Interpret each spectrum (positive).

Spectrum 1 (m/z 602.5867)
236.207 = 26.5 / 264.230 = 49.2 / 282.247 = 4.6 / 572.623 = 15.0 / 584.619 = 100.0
The ion is C40H76NO2+. A better scan would help confirm this. Much of the strong signal is not assigned to this ion. RT = 3729 s

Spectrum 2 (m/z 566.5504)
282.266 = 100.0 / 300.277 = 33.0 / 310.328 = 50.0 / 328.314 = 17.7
The ion is C36H72NO3+. A better scan would help confirm this. Much of the strong signal is not assigned to this ion. RT = 3730 s

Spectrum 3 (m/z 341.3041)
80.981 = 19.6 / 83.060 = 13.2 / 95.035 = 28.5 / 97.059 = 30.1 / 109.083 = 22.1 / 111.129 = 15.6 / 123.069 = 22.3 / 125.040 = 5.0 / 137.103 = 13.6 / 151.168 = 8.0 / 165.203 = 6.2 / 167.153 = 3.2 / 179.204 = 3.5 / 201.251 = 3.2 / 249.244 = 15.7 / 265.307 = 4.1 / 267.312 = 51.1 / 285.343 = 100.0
The ion is C21H41O3+. A better scan would help confirm this. Much of the strong signal is not assigned to this ion. RT = 3735 s

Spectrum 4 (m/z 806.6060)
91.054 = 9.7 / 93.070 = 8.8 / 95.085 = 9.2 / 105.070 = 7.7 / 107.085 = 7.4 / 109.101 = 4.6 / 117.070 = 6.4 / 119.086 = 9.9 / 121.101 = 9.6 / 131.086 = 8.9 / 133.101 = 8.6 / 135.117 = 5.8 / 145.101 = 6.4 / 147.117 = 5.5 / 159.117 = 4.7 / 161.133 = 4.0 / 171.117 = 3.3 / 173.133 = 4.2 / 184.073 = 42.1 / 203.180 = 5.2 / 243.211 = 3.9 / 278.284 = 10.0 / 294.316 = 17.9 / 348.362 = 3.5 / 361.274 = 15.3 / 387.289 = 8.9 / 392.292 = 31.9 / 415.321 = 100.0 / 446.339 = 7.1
Tentative composition C47H85NO7P+. (p = 0.69). RT = 3740 s.
Peaks: 91.054 C7H7+; 93.070 C7H9+; 95.085 C7H11+; 105.070 C8H9+; 107.085 C8H11+; 109.101 C8H13+; 117.070 C9H9+; 119.086 C9H11+; 121.101 C9H13+; 131.086 C10H11+; 133.101 C10H13+; 135.117 C10H15+; 145.101 C11H13+; 147.117 C11H15+; 159.117 C12H15+; 161.133 C12H17+; 173.133 C13H17+; 184.073 C5H15NO4P+; 203.180 C15H23+; 278.284 C19H36N+; 294.316 C20H40N+; 361.274 C23H37O3+; 387.289 C25H39O3+; 392.292 C20H43NO4P+; 415.321 C27H43O3+; 446.339 C24H49NO4P+

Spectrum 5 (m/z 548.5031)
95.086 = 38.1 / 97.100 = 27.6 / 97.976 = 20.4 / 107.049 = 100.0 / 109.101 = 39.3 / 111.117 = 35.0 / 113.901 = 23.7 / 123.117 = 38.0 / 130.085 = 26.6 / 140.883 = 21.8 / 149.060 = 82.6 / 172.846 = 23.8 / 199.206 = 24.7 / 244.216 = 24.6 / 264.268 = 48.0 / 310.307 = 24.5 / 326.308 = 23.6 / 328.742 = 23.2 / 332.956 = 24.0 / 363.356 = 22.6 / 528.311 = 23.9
Tentative composition C35H66NO3+. (p = 0.61). RT = 3761 s.
Peaks: 95.086 C7H11+; 97.100 C7H13+; 107.049 C7H7O+; 109.101 C8H13+; 111.117 C8H15+; 123.117 C9H15+; 149.060 C9H9O2+; 199.206 C13H27O+; 264.268 C18H34N+

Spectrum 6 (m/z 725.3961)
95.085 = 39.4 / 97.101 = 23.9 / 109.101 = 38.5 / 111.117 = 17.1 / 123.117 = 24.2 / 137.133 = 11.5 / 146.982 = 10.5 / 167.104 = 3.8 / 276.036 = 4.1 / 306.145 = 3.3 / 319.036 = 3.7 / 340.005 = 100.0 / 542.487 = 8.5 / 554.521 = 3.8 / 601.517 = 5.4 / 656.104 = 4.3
Fragments with one fitting formula: 137.133 C10H17+, 123.117 C9H15+, 111.117 C8H15+, 109.101 C8H13+, 97.101 C7H13+, 95.085 C7H11+. RT = 3767 s

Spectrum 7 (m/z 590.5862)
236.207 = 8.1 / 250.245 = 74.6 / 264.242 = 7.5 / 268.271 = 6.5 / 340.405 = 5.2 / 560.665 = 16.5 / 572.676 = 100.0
The ion is C39H76NO2+. A better scan would help confirm this. Much of the strong signal is not assigned to this ion. RT = 3797 s

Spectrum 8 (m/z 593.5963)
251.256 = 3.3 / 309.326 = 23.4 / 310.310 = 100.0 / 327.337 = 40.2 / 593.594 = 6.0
Likely CCCCCCCCCCCCCCCCCC(=O)NCCNC(=O)CCCCCCCCCCCCCCCCC or a close isomer (C38H76N2O2, [M+H]+). (p = 0.74). RT = 3802 s.
Possible structures for C38H76N2O2 [M+H]+ (probability): CCCCCCCCCCCCCCCCCC(=O)NCCNC(=O)CCCCCCCCCCCCCCCCC: 0.74; other: 0.26
Peaks: 309.326 C20H41N2+; 310.310 C20H40NO+; 327.337 C20H43N2O+; 593.594 C38H77N2O2+ (precursor)

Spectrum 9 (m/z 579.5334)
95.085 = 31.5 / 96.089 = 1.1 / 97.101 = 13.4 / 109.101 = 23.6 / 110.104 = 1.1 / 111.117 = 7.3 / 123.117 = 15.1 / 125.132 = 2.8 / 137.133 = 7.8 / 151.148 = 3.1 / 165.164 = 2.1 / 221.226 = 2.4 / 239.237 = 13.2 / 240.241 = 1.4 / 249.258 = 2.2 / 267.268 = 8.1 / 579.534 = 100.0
Tentative composition C37H71O4+. RT = 3821 s.
Peaks: 95.085 C7H11+; 97.101 C7H13+; 109.101 C8H13+; 111.117 C8H15+; 123.117 C9H15+; 125.132 C9H17+; 137.133 C10H17+; 151.148 C11H19+; 165.164 C12H21+; 221.226 C16H29+; 239.237 C16H31O+; 249.258 C18H33+; 267.268 C18H35O+; 579.534 C37H71O4+ (precursor)

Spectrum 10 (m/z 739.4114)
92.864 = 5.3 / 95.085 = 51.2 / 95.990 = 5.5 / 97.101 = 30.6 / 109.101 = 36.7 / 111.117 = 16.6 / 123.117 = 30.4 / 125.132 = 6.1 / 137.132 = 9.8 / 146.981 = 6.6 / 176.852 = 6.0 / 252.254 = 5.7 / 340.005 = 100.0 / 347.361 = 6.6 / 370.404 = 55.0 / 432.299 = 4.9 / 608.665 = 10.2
Fragments with one fitting formula: 137.132 C10H17+, 125.132 C9H17+, 123.117 C9H15+, 111.117 C8H15+, 109.101 C8H13+, 97.101 C7H13+, 95.085 C7H11+. Candidate ion formulas, none certain: C36H59N4O12+ (75% of fragment height). RT = 3821 s

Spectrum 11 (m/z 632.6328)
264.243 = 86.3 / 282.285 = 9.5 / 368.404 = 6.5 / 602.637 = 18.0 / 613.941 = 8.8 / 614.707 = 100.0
The ion is C42H82NO2+. A better scan would help confirm this. RT = 3828 s

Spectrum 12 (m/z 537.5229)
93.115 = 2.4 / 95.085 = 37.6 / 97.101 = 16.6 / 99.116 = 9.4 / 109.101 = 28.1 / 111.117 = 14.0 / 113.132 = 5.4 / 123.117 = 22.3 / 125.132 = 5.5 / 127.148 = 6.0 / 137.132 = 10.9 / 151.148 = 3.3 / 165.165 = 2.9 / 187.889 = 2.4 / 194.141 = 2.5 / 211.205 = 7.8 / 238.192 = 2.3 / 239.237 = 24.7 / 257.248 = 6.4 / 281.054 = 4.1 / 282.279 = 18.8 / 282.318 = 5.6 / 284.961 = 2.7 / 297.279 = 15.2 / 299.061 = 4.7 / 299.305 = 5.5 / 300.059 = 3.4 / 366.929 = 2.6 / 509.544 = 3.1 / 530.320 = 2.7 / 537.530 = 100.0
Candidate ion formulas, none certain: C35H69O3+ (77% of fragment height). If right, neutral C35H68O3, [M+H]+. Assuming C35H69O3+: fragments: 297.279 C19H37O2+, 257.248 C16H33O2+, 239.237 C16H31O+, 211.205 C14H27O+, 151.148 C11H19+, 137.132 C10H17+, 127.148 C9H19+, 125.132 C9H17+, 123.117 C9H15+, 113.132 C8H17+, 111.117 C8H15+, 109.101 C8H13+, 99.116 C7H15+, 97.101 C7H13+, 95.085 C7H11+. RT = 3829 s

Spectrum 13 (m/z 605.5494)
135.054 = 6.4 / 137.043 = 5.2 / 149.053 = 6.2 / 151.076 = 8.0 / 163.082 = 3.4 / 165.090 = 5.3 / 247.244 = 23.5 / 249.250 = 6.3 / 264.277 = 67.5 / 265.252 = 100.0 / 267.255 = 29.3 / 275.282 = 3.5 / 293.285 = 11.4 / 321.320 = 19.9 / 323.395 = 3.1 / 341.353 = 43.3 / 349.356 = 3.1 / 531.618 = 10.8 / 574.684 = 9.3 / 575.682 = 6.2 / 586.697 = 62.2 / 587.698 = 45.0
The ion is C39H73O4+. A better scan would help confirm this. RT = 3834 s

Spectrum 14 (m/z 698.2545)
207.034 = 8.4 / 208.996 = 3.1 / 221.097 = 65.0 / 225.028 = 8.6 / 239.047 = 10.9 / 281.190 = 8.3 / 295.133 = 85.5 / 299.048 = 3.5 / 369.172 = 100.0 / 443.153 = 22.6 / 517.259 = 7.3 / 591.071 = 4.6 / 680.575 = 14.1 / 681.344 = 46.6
Reads as siloxane background ion. A better scan would help confirm this. (p = 0.93). RT = 3844 s

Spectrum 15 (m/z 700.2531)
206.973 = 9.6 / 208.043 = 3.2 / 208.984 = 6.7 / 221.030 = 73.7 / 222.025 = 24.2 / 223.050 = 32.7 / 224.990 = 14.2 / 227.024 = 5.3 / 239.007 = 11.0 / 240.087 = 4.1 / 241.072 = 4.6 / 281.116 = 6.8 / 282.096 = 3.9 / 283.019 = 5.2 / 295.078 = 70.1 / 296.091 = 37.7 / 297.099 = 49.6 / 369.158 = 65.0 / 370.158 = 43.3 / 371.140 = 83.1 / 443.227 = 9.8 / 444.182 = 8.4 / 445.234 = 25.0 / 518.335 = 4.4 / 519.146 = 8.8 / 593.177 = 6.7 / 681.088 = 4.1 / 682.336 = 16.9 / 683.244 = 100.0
Reads as siloxane background ion. A better scan would help confirm this. (p = 0.93). RT = 3844 s

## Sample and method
Organism or sample type: Homo sapiens
MS platform: LTQ Orbitrap Velos
Preparation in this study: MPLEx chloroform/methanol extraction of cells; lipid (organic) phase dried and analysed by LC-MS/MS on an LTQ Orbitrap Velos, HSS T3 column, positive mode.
Material: primary lung fibroblasts
Method: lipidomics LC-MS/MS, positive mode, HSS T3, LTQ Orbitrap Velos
Treatment: icMERS-CoV infection
Time: 24 h
Project: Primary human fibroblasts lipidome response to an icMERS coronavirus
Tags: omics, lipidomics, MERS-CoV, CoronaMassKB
